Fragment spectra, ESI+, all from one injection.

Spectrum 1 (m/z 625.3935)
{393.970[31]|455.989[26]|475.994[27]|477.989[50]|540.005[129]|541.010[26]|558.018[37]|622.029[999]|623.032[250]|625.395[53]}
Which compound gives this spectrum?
Tentative composition C32H58NaO10+. Another ion of the same compound would help confirm this. Much of the strong signal is not assigned to this ion. Retention time: 570 s.

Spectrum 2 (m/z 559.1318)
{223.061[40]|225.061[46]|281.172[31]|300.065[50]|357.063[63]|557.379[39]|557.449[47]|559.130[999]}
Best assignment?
Likely siloxane background ion. A better scan would help confirm this. Retention time: 497 s.

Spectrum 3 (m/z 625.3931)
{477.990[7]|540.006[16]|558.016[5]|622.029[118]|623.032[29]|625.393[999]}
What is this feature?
Composition C32H58NaO10+; not identified further. Another ion of the same compound would help confirm this. Retention time: 399 s.

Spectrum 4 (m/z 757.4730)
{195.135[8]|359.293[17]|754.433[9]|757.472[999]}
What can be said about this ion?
Tentative composition C38H70NaO13+. Another ion of the same compound would help confirm this. Retention time: 409 s.
Peaks:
- 195.135 C10H20NaO2+
- 359.293 C24H39O2+
- 757.472 precursor

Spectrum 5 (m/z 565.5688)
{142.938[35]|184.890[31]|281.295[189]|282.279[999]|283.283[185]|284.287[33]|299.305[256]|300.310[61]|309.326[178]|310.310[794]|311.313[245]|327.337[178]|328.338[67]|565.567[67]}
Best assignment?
Likely N-[2-(hexadecanoylamino)ethyl]octadecanamide, CCCCCCCCCCCCCCCCCC(=O)NCCNC(=O)CCCCCCCCCCCCCCC or a close isomer (C36H72N2O2, [M+H]+). Class: Fatty Acyls. Retention time: 567 s.
Candidates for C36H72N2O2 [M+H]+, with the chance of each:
- N-[2-(hexadecanoylamino)ethyl]octadecanamide, CCCCCCCCCCCCCCCCCC(=O)NCCNC(=O)CCCCCCCCCCCCCCC, p=73%
- something else, p=27%
Peaks:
- 281.295 C18H37N2+
- 282.279 C18H36NO+
- 299.305 C18H39N2O+
- 309.326 C20H41N2+
- 310.310 C20H40NO+
- 327.337 C20H43N2O+
- 565.567 precursor

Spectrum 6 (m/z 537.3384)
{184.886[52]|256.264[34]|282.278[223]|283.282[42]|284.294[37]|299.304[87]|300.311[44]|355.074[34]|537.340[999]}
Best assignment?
Tentative composition C28H50NaO8+. Another ion of the same compound would help confirm this. Retention time: 563 s.

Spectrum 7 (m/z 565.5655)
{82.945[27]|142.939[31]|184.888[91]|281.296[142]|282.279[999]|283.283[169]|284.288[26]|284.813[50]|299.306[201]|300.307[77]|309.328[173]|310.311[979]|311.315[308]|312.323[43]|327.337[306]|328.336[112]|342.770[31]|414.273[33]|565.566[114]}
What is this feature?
Tentative composition C36H73N2O2+. This spectrum alone may not be enough to confirm it. Retention time: 566 s.
Candidates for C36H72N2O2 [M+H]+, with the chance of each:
- N-[2-(hexadecanoylamino)ethyl]octadecanamide, CCCCCCCCCCCCCCCCCC(=O)NCCNC(=O)CCCCCCCCCCCCCCC, p=11%
- CCCCCCCCCCCCCCCC(=O)NCCN(CC)C(=O)CCCCCCCCCCCCCCC (in silico), p=5%
- something else, p=84%
Peaks:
- 281.296 C18H37N2+
- 282.279 C18H36NO+
- 299.306 C18H39N2O+
- 310.311 C20H40NO+
- 327.337 C20H43N2O+
- 565.566 precursor

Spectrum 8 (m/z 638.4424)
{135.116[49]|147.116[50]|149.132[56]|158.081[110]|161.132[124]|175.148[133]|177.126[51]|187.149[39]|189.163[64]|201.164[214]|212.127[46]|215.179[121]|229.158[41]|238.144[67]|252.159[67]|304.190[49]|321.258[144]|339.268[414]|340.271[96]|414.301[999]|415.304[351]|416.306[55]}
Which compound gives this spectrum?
Ion C39H60NO6+, likely [M+H]+ of C39H59NO6; structure open. Retention time: 482 s.
Candidates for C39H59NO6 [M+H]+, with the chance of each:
- CC(C)Cc1ccc(C(C)C(=O)OC2CCC3(C)C(C2)CC(O)C2C3CCC3(C)C(C(C)CCC(=O)NCC(=O)O)CCC23)cc1 (in silico), p=14%
- CC(C)Cc1ccc(C(C)C(=O)OC2CC3CC(O)CCC3(C)C3CCC4(C)C(C(C)CCC(=O)NCC(=O)O)CCC4C23)cc1 (in silico), p=4%
- something else, p=82%
Peaks:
- 135.116 C10H15+
- 147.116 C11H15+
- 149.132 C11H17+
- 158.081 C7H12NO3+
- 161.132 C12H17+
- 175.148 C13H19+
- 177.126 C12H17O+
- 189.163 C14H21+
- 201.164 C15H21+
- 212.127 C11H18NO3+
- 215.179 C16H23+
- 229.158 C16H21O+
- 238.144 C13H20NO3+
- 252.159 C14H22NO3+
- 304.190 C18H26NO3+
- 339.268 C24H35O+
- 414.301 C26H40NO3+

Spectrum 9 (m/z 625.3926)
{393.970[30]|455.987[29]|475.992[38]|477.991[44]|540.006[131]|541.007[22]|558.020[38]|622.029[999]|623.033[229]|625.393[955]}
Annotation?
Composition C32H58NaO10+; not identified further. Another ion of the same compound would help confirm this. Much of the strong signal is not assigned to this ion. Retention time: 407 s.

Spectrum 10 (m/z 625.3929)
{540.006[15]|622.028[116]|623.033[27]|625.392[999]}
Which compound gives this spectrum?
Composition C32H58NaO10+; not identified further. Another ion of the same compound would help confirm this. Retention time: 401 s.

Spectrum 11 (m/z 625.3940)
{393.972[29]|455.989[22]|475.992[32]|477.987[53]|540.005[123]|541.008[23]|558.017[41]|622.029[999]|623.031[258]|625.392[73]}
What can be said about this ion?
Tentative composition C32H58NaO10+. Another ion of the same compound would help confirm this. Much of the strong signal is not assigned to this ion. Retention time: 445 s.

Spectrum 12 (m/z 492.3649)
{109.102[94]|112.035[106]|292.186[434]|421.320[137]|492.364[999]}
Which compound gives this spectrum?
Tentative composition C27H51NNaO5+. A better scan would help confirm this. Retention time: 512 s.

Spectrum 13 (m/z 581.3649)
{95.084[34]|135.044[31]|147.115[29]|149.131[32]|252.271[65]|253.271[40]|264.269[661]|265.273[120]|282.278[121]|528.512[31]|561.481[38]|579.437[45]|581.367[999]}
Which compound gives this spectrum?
Tentative composition C30H54NaO9+. Another ion of the same compound would help confirm this. Retention time: 572 s.

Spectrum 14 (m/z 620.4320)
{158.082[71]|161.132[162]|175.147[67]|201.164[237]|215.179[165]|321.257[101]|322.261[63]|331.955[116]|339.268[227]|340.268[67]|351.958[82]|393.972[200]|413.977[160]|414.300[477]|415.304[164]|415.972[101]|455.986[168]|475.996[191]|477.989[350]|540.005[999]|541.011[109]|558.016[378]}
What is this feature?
Tentative composition C39H58NO5+. Another ion of the same compound would help confirm this. Much of the strong signal is not assigned to this ion. Retention time: 482 s.

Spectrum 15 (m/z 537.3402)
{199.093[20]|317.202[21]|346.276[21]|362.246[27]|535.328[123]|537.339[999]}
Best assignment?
Tentative composition C28H50NaO8+. Another ion of the same compound would help confirm this. Retention time: 430 s.

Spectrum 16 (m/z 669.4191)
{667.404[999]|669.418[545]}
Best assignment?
Tentative composition C34H62NaO11+. Another ion of the same compound would help confirm this. Retention time: 427 s.

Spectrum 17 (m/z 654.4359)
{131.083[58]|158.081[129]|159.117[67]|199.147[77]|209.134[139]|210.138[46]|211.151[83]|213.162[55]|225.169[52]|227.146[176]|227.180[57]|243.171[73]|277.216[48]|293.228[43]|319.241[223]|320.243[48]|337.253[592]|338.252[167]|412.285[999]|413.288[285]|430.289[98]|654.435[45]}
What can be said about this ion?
Tentative composition C39H60NO7+. Retention time: 441 s.
Peaks:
- 158.081 C7H12NO3+
- 159.117 C12H15+
- 213.162 C16H21+
- 277.216 C18H29O2+
- 319.241 C24H31+
- 337.253 C24H33O+
- 338.252 C16H36NO6+
- 412.285 C26H38NO3+
- 654.435 precursor

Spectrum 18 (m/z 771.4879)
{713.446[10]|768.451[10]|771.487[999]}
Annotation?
Tentative composition C39H72NaO13+. Another ion of the same compound would help confirm this. Retention time: 414 s.

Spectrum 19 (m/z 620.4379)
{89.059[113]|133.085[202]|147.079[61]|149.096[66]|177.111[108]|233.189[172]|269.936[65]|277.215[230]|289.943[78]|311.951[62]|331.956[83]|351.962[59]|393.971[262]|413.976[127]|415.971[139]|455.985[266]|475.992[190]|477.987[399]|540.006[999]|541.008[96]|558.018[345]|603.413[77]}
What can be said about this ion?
Composition C32H62NO10+; not identified further. A better scan would help confirm this. Much of the strong signal is not assigned to this ion. Retention time: 406 s.

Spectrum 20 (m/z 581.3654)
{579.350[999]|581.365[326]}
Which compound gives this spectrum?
Tentative composition C30H54NaO9+. Another ion of the same compound would help confirm this. Retention time: 430 s.

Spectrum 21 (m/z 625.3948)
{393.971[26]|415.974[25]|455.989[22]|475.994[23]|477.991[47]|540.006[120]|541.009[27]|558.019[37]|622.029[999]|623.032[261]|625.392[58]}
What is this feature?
Tentative composition C34H57O10+. This spectrum alone may not be enough to confirm it. Much of the strong signal is not assigned to this ion. Retention time: 450 s.

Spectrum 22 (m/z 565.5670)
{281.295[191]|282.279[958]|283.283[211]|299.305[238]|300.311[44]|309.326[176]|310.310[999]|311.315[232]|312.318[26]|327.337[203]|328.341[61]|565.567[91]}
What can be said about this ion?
Likely N-[2-(hexadecanoylamino)ethyl]octadecanamide, CCCCCCCCCCCCCCCCCC(=O)NCCNC(=O)CCCCCCCCCCCCCCC or a close isomer (C36H72N2O2, [M+H]+). Class: Fatty Acyls. Retention time: 573 s.
Candidates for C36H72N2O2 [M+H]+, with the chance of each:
- N-[2-(hexadecanoylamino)ethyl]octadecanamide, CCCCCCCCCCCCCCCCCC(=O)NCCNC(=O)CCCCCCCCCCCCCCC, p=73%
- something else, p=27%
Peaks:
- 281.295 C18H37N2+
- 282.279 C18H36NO+
- 299.305 C18H39N2O+
- 309.326 C20H41N2+
- 310.310 C20H40NO+
- 327.337 C20H43N2O+
- 565.567 precursor

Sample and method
Organism: Homo sapiens
Mass spectrometer: maXis
Preparation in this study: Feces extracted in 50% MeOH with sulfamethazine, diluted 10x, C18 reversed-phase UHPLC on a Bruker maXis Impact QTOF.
Extract: 50% methanol
Clinical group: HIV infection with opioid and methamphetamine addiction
Treatment: no buffer
Material: feces
Method: C18 RP-UHPLC, Bruker maXis Impact
Project: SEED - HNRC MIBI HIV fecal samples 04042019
